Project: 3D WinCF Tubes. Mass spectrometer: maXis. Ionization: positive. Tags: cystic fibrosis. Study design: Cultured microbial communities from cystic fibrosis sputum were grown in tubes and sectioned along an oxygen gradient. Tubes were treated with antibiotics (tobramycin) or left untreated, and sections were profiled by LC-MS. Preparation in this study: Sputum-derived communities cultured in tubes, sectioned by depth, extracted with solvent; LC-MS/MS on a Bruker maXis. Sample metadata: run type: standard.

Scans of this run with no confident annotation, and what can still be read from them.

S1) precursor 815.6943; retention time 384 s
- dominant (> 50 %): 184.0728
- intermediate (15–50 %): 184.1062, 675.6246
- minor (≤ 15 %): 86.0949 [C5H12N+], 114.1331, 184.0091, 185.0758, 186.0805, 190.9277, 208.0004, 236.1397 [C10H23NO3P+], 288.9258, 336.1059, 462.9350, 469.8037, 552.2710, 574.1412, 575.5043, 633.5683 [C36H78N2O4P+], 662.9375, 720.6377 [C45H87NO3P+ (C2H9NO3 lost)], 769.4771
Probably SM 42:1;O2, C47H95N2O6P, as [M+H]+. This scan alone may not settle the call. Confidence 0.73.

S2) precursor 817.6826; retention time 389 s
- dominant (> 50 %): 184.0738
- intermediate (15–50 %): 124.9967 [C4HN2O3+]
- minor (≤ 15 %): 83.0856 [C6H11+], 121.8869, 123.1147, 174.9602, 185.0894, 186.0751 [C8H12NO4+], 205.0370 [C6H10N2O4P+], 205.0797, 207.9994 [C5H7NO6P+], 246.9369, 257.1364, 282.2875, 320.9130, 550.8752, 578.9718, 595.8003, 625.0062, 705.0710, 721.9459, 804.6154
Tentatively the lipid PC O-38:2 (C46H90NO7P, [M+NH4]+). This scan alone may not settle the call. Confidence 0.69.

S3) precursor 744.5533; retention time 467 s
- dominant (> 50 %): 184.0735, 605.5449
- intermediate (15–50 %): 138.0537 [C7H8NO2+], 153.1560, 185.0811 [C9H13O4+], 601.5150 [C39H69O4+], 603.5305 [C39H71O4+], 604.5433 [C35H75NO4P+], 606.5490, 638.6115
- minor (≤ 15 %): 114.0523, 126.0589, 133.0867, 204.0899, 230.9568, 263.2348 [C18H31O+], 267.2721, 277.2266, 437.1575, 577.5419, 588.6689, 607.5629 [C39H75O4+]
Best ion formula, uncertain: C41H79NO8P+. Likely class: Glycerophospholipids. Confidence 0.74.

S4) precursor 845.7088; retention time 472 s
- dominant (> 50 %): 184.0728
- intermediate (15–50 %): 87.0425 [C4H7O2+], 661.6104, 662.6213
- minor (≤ 15 %): 124.9966 [C4HN2O3+], 125.1411, 141.1069, 141.9891 [CH5NO5P+], 146.9806, 175.1284, 226.9504, 233.2010, 245.0536, 339.2860 [C21H39O3+], 341.3082, 352.2828 [C21H38NO3+], 368.8581, 456.7070, 565.5518, 579.5265, 733.4426, 784.6014
Tentatively the lipid PC O-40:2 (C48H94NO7P, [M+NH4]+). Confidence 0.57.

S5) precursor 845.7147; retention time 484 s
- dominant (> 50 %): 184.0724
- intermediate (15–50 %): 185.0820
- minor (≤ 15 %): 47.0239, 124.9960, 181.9518, 185.9312, 283.0057, 352.2840 [C21H38NO3+], 368.8770, 521.2505, 575.5085, 581.5427, 659.6030, 661.6088, 662.6133 [C39H85NO4P+], 663.6025, 725.5603, 780.5668, 807.6002, 812.4432, 841.6785, 845.7067 [precursor]
Best ion formula, uncertain: C48H98N2O7P+. This scan alone may not settle the call. Confidence 0.72.

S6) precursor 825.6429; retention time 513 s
- dominant (> 50 %): 184.0736, 264.2667 [C18H34N+]
- intermediate (15–50 %): 551.5004, 565.5615 [C36H73N2O2+], 642.5983, 764.5859 [C45H83NO6P+ (C2H7NO lost)], 765.6078 [C46H86O6P+ (CH4N2O lost)], 766.5878, 767.5814, 811.6679
- minor (≤ 15 %): 86.0968 [C5H12N+], 146.9882, 158.9670 [CH4O7P+], 185.0758, 186.0742 [C8H12NO4+], 206.0943, 252.2602, 366.1373, 384.3971, 630.6219, 687.6217, 821.7004
Tentatively the lipid SM 42:4;O3 (C47H89N2O7P, [M+H]+). This scan alone may not settle the call. Confidence 0.58.

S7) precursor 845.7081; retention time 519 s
- dominant (> 50 %): 184.0724
- intermediate (15–50 %): 661.6107
- minor (≤ 15 %): 104.1057 [C5H14NO+], 133.0959 [C5H13N2O2+], 147.0360, 164.9345, 177.1228 [C7H17N2O3+], 184.1142, 185.0754, 204.0885, 205.0965, 278.2868, 280.2968 [C19H38N+], 339.2838, 361.9724, 600.6035 [C41H78NO+], 662.6235, 666.5760 [C37H81NO6P+], 668.4918, 679.4584, 762.4807, 814.5242
Probably PC O-40:2, C48H94NO7P, as [M+NH4]+. Confidence 0.74.

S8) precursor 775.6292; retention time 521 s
- dominant (> 50 %): 184.0729
- intermediate (15–50 %): 633.5934
- minor (≤ 15 %): 86.0968 [C5H12N+], 98.9839 [H4O4P+], 166.1701, 185.0761, 190.0196, 204.0902, 294.3132 [C20H40N+], 308.1930, 345.2826, 450.3781, 477.3440 [C24H50N2O5P+], 597.5022, 632.5831, 633.6885, 634.5949, 661.6382 [C39H86N2O3P+], 677.3620, 756.5841, 772.6182, 775.6337 [precursor]
Best ion formula, uncertain: C43H88N2O7P+.

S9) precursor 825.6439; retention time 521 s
- dominant (> 50 %): 184.0734
- intermediate (15–50 %): 252.2634, 264.2686 [C18H34N+], 552.5094, 648.6282 [C42H82NO3+], 766.5748 [C44H81NO7P+ (C3H9N lost)]
- minor (≤ 15 %): 72.9319, 138.0538 [C7H8NO2+], 204.0845, 241.0095, 272.0908, 385.4034 [C25H53O2+], 421.2698, 551.5049, 576.5254, 630.6179 [C42H80NO2+], 685.6127, 687.6258, 724.6136, 744.5536, 760.4439, 810.6826
Best ion formula, uncertain: C47H90N2O7P+.

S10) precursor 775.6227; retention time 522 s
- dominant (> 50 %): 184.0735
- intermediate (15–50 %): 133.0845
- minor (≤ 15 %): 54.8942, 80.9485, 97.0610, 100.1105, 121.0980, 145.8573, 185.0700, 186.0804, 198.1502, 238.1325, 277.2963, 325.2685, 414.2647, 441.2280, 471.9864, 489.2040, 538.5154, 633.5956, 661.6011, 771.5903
By mass alone: 100.1105 C6H14N+.

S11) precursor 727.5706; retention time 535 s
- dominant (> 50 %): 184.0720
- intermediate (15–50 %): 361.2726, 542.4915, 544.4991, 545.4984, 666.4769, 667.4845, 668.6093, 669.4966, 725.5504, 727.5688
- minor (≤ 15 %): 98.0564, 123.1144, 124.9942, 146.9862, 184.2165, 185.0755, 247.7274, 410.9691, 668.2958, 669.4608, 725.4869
Best ion formula, uncertain: C41H80N2O6P+. This scan alone may not settle the call.

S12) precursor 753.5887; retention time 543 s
- dominant (> 50 %): 184.0725, 697.4791
- intermediate (15–50 %): 146.9821, 327.3374 [C20H43N2O+], 551.5046, 552.5118 [C38H66NO+], 570.5192, 573.4880, 694.5183 [C40H73NO6P+ (C3H9N lost)], 695.5143 [C39H72N2O6P+ (C4H10 lost)]
- minor (≤ 15 %): 115.1506, 197.0746, 202.0875, 238.9250, 239.2477 [C15H31N2+], 304.9979, 337.2991, 415.2654, 528.3422 [C28H51NO6P+], 563.5453, 615.5654, 635.6072 [C40H79N2O3+]
Best ion formula, uncertain: C43H82N2O6P+. Confidence 0.57.

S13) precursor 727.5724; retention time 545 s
- dominant (> 50 %): 184.0738
- intermediate (15–50 %): 542.5014, 668.4963 [C38H71NO6P+ (C3H9N lost)]
- minor (≤ 15 %): 98.9859, 105.9556, 118.0613, 144.0694, 205.1138, 236.9866, 265.1349, 413.2580 [C21H38N2O4P+], 417.2400 [C21H38O6P+], 423.2836, 543.5047, 545.5064, 546.5126, 589.5495, 627.5355, 629.5214, 669.4434, 669.5000 [C37H70N2O6P+ (C4H10 lost)], 724.4797
Tentatively the lipid SM 36:3;O2 (C41H79N2O6P, [M+H]+). Confidence 0.63.

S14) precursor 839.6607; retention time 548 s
- dominant (> 50 %): 184.0729
- intermediate (15–50 %): 654.6227, 778.6074 [C46H85NO6P+ (C2H7NO lost)], 779.6047 [C45H84N2O6P+ (C3H8O lost)], 780.5921 [C45H83NO7P+ (C3H9N lost)], 781.5823 [C44H82N2O7P+ (C4H10 lost)], 782.5700
- minor (≤ 15 %): 85.1000 [C6H13+], 97.1023 [C7H13+], 115.0376 [C5H7O3+], 124.9999 [C2H6O4P+], 128.0939, 185.0767, 207.9996 [C5H7NO6P+], 264.2707, 605.5400, 633.8192, 655.6201, 724.4954, 783.5804, 837.6784, 839.6565 [precursor]
Tentatively the lipid PC O-40:5 (C48H88NO7P, [M+NH4]+). Confidence 0.57.

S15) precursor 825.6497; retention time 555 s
- dominant (> 50 %): 184.0733
- intermediate (15–50 %): 264.2705, 630.6110
- minor (≤ 15 %): 88.9648, 123.1171 [C9H15+], 164.0052, 183.7803, 185.0799 [C9H13O4+], 191.1204, 248.0319, 384.3822 [C24H50NO2+], 441.2331, 466.3940, 492.2877, 551.5061, 615.5066, 633.6746, 644.5952 [C42H78NO3+], 648.6261 [C42H82NO3+], 756.7275, 810.6634, 825.6523 [precursor]
Best ion formula, uncertain: C47H90N2O7P+.

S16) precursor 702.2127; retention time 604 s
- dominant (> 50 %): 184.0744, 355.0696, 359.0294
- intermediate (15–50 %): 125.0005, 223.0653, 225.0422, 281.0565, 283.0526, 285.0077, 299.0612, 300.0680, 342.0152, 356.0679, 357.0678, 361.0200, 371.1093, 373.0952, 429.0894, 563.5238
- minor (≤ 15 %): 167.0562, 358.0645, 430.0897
Reads as siloxane background ion. Confidence 0.95.

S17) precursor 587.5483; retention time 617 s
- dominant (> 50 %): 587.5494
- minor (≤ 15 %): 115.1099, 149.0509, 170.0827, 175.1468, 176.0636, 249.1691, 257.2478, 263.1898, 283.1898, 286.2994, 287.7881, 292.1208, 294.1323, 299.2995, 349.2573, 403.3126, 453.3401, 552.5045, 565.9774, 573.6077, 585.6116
Best ion formula, uncertain: C36H72N2NaO2+. Another ion of the same compound would help confirm this.

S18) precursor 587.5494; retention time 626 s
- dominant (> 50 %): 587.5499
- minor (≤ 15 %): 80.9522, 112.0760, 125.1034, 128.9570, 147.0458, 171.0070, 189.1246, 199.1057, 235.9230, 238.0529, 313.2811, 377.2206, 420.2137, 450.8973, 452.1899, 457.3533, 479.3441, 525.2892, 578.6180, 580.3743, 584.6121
Best ion formula, uncertain: C36H72N2NaO2+. Another ion of the same compound would help confirm this.

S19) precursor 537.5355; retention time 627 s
- dominant (> 50 %): 282.2802 [C18H36NO+]
- intermediate (15–50 %): 281.2946 [C18H37N2+], 283.2819, 299.3057 [C18H39N2O+]
- minor (≤ 15 %): 149.0631, 151.0746, 161.0188, 213.1107, 226.9505, 252.2602, 254.2152, 263.1609, 263.7837, 280.8664, 281.3463, 282.8808, 300.3114, 311.3127, 343.2207, 378.1671, 499.2581, 534.4960
Tentatively N-[2-(hexadecanoylamino)ethyl]hexadecanamide, CCCCCCCCCCCCCCCC(=O)NCCNC(=O)CCCCCCCCCCCCCCC or a related isomer (C34H68N2O2, [M+H]+). This scan alone may not settle the call. Confidence 0.50.
Possible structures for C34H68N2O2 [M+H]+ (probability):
  32% N-[2-(hexadecanoylamino)ethyl]hexadecanamide, CCCCCCCCCCCCCCCC(=O)NCCNC(=O)CCCCCCCCCCCCCCC
  68% none of these

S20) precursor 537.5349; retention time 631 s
- dominant (> 50 %): 282.2795 [C18H36NO+]
- intermediate (15–50 %): 281.2968, 283.2829
- minor (≤ 15 %): 254.2487 [C16H32NO+], 299.3064 [C18H39N2O+], 300.3083
Tentatively N-[2-(hexadecanoylamino)ethyl]hexadecanamide, CCCCCCCCCCCCCCCC(=O)NCCNC(=O)CCCCCCCCCCCCCCC or a related isomer (C34H68N2O2, [M+H]+). Likely class: Fatty Acyls. Confidence 0.65.
Possible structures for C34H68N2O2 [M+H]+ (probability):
  65% N-[2-(hexadecanoylamino)ethyl]hexadecanamide, CCCCCCCCCCCCCCCC(=O)NCCNC(=O)CCCCCCCCCCCCCCC
  35% none of these

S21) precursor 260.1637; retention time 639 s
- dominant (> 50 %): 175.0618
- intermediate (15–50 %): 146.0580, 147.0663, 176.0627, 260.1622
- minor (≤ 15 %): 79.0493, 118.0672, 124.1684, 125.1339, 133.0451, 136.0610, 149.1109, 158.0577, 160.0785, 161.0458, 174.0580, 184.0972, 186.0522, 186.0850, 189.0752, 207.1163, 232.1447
Ion C16H22NO2+, likely [M+H]+ of C16H21NO2; structure open.

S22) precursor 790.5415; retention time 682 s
- dominant (> 50 %): 184.0740
- intermediate (15–50 %): 87.0442 [C4H7O2+], 157.1234, 185.0730, 790.5428 [precursor]
- minor (≤ 15 %): 95.0889, 108.8726, 124.0894, 164.0149, 177.1118, 198.0293 [C8H9NO3P+], 203.1279 [C10H19O4+], 206.1422, 216.1681, 233.1548 [C15H21O2+], 233.1760, 234.1819, 320.8727, 496.4091, 747.4724, 787.6254, 788.6346
Best ion formula, uncertain: C45H77NO8P+. Confidence 0.57.
